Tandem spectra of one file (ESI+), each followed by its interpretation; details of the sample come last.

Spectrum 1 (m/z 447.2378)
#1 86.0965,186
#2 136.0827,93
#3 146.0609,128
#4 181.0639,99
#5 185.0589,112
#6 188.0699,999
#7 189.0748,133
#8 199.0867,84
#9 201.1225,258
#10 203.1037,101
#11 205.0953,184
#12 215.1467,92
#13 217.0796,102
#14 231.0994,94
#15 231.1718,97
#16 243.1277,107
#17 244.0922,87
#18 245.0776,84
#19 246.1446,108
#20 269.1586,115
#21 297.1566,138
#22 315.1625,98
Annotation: Small ions: 86.0965 C5H12N+. Often a marker: 86.0965 (leucine or isoleucine immonium); isomers are possible. Retention 2.6 min.

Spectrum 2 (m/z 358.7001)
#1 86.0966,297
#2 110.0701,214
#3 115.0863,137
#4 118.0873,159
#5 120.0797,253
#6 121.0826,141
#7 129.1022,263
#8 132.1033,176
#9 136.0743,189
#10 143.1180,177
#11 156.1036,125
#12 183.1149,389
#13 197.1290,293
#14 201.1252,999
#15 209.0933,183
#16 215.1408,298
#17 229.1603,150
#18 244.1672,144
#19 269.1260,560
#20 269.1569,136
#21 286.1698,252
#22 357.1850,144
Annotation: Small ions: 143.1180 C7H15N2O+, 129.1022 C6H13N2O+, 115.0863 C5H11N2O+, 86.0966 C5H12N+. Often a marker: 86.0966 (leucine or isoleucine immonium); isomers are possible. Retention 2.9 min.

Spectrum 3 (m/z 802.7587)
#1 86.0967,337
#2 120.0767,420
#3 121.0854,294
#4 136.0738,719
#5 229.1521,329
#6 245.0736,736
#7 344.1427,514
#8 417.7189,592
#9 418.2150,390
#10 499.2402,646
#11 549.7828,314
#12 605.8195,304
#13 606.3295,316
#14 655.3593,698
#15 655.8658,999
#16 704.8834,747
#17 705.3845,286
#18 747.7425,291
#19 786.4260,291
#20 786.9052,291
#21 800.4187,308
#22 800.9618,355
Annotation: Small ions: 121.0854 C5H13O3+, 86.0967 C5H12N+. Often a marker: 86.0967 (leucine or isoleucine immonium); isomers are possible. Retention 4.7 min.

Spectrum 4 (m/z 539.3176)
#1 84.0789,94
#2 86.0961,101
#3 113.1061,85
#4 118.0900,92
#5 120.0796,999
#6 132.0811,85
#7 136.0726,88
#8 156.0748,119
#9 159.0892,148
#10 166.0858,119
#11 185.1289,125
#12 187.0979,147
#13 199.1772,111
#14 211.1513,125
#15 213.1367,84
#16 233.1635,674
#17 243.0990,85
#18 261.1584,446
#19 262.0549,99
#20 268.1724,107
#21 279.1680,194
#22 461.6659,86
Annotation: Small ions: 86.0961 C5H12N+. Retention 4.8 min.

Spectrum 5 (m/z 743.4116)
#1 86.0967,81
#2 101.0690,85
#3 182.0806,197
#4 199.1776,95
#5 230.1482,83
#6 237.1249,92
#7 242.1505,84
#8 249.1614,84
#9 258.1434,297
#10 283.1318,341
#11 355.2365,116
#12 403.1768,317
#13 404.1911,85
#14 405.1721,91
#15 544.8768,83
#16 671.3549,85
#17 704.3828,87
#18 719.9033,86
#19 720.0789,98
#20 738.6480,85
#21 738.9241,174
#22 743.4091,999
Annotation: Small ions: 86.0967 C5H12N+. Often a marker: 86.0967 (leucine or isoleucine immonium); isomers are possible. Retention 5.4 min.

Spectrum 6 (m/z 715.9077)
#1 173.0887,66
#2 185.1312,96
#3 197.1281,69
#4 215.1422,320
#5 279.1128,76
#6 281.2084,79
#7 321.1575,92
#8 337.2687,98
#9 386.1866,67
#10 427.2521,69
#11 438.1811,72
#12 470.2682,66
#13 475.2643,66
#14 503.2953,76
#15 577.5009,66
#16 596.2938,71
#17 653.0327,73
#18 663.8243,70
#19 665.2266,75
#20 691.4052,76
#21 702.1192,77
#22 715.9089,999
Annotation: Not annotated. Retention 6.3 min.

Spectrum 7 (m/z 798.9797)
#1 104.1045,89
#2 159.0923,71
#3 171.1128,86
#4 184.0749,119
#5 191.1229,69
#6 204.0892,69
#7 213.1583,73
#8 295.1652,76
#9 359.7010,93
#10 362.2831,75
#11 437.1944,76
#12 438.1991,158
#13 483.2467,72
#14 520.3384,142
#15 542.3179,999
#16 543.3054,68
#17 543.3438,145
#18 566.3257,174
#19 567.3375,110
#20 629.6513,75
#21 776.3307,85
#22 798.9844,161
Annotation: Small ions: 171.1128 C8H15N2O2+. Retention 6.5 min.

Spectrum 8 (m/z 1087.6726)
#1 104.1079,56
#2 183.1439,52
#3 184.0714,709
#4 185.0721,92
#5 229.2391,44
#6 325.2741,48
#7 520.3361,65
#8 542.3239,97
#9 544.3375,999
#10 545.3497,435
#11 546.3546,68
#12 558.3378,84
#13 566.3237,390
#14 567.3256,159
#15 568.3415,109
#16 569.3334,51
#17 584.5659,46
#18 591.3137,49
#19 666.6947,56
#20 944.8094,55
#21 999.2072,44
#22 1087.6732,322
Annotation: Best ion formula, uncertain: C56H101N2O14P2+. This ion alone may not settle the call. Much of the strong signal is not assigned to this ion. Retention 6.5 min.

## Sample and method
Organism or sample type: Homo sapiens
MS platform: maXis
Preparation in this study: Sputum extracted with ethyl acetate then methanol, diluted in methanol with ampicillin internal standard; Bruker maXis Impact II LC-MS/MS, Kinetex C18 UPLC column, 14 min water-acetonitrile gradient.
Run details: material: sputum; extract: ethyl acetate and methanol; clinical group: cystic fibrosis; method: Bruker maXis Impact II, C18 reversed-phase LC-MS/MS
Dataset: Longitudinal CF Sputum Samples
